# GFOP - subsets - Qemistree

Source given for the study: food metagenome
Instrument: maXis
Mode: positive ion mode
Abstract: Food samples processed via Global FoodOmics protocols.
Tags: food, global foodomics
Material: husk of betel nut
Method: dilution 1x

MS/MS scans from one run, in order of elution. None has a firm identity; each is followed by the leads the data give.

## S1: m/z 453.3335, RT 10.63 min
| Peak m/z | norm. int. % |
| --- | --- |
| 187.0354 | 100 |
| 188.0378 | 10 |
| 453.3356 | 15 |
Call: Ion formula probably C28H46NaO3+.
Chance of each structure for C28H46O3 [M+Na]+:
- Cc1c(O)cc2c(c1C=O)OC(C)(CCCC(C)CCCC(C)CCCC(C)C)CC2: 0.11
- Cc1cc(O)c(C=O)c2c1OC(C)(CCCC(C)CCCC(C)CCCC(C)C)CC2: 0.10
- CC(=O)c1c(O)ccc2c1OC(C)(CCCC(C)CCCC(C)CCCC(C)C)CC2: 0.06
- CC(=O)c1cc2c(cc1O)OC(C)(CCCC(C)CCCC(C)CCCC(C)C)CC2: 0.04
- none of these: 0.69

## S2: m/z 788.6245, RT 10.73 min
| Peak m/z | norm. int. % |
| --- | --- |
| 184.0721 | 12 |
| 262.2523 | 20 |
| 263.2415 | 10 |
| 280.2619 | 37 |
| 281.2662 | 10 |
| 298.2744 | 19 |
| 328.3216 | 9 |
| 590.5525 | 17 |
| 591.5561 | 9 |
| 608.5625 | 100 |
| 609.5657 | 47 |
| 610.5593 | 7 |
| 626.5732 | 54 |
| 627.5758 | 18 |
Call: A weak lead: HexCer 38:1;O4, C44H85NO10, [M+H]+.
Peaks:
- m/z 262.2523 C18H32N+
- m/z 280.2619 C18H34NO+
- m/z 298.2744 C18H36NO2+
- m/z 328.3216 C20H42NO2+
- m/z 590.5525 C38H72NO3+ (loss of C6H14O7)
- m/z 608.5625 C38H74NO4+ (loss of C6H12O6)
- m/z 626.5732 C38H76NO5+ (loss of C6H10O5)

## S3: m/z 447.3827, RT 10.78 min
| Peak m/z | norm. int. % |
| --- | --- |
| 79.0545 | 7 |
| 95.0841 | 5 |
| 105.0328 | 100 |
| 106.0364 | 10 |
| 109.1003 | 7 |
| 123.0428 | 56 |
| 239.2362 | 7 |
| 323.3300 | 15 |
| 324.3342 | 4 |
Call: Likely formula C29H50O3 ([M+H]+, ion C29H51O3+).
Chance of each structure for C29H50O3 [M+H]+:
- O=C(OCCCCCCCCCCCCCCCCCCCCCCO)c1ccccc1 (in silico): 0.07
- CCCCCCCCCC(O)CCCCCCCCCCCCOC(=O)c1ccccc1 (in silico): 0.06
- CCCCCCCCCCC(O)CCCCCCCCCCCOC(=O)c1ccccc1 (in silico): 0.05
- (5-tert-butyl-4-hydroxyoctadecyl) benzoate, CCCCCCCCCCCCCC(C(O)CCCOC(=O)c1ccccc1)C(C)(C)C: 0.05
- none of these: 0.77
Peaks:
- m/z 79.0545 C6H7+
- m/z 95.0841 C7H11+
- m/z 105.0328 C7H5O+
- m/z 109.1003 C8H13+
- m/z 123.0428 C7H7O2+
- m/z 239.2362 C16H31O+
- m/z 323.3300 C22H43O+ (loss of C7H8O2)

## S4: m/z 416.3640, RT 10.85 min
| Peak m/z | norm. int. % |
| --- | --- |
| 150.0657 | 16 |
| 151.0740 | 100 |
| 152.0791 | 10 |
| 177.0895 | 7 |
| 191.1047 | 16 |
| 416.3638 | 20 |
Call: Tentative formulas, best first: C26H46N3O+, score 0.58. If right, neutral C26H45N3O, [M+H]+. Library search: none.

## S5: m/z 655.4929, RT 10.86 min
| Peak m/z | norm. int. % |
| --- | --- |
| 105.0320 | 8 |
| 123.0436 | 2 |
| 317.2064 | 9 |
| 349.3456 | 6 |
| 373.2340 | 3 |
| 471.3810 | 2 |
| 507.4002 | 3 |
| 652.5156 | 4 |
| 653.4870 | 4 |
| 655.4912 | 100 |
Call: Ion formula probably C39H68NaO6+.
Peaks:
- m/z 123.0436 C7H7O2+

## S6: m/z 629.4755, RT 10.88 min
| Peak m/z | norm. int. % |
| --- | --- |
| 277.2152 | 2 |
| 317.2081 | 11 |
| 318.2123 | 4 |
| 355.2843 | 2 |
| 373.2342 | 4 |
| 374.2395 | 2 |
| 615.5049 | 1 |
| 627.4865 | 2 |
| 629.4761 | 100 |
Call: Ion formula probably C37H66NaO6+.
Peaks:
- m/z 277.2152 C18H29O2+
- m/z 355.2843 C21H39O4+
- m/z 373.2342 C21H34NaO4+
- m/z 629.4761 C37H66NaO6+ precursor

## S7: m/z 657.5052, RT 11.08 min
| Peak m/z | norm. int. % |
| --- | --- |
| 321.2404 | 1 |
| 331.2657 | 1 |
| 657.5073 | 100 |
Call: Ion formula probably C39H70NaO6+.

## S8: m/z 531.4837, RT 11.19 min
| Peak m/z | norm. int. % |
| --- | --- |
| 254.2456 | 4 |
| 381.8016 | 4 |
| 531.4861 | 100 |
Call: Ion formula C32H64N2NaO2+; adduct and structure open. This ion alone may not settle the call.
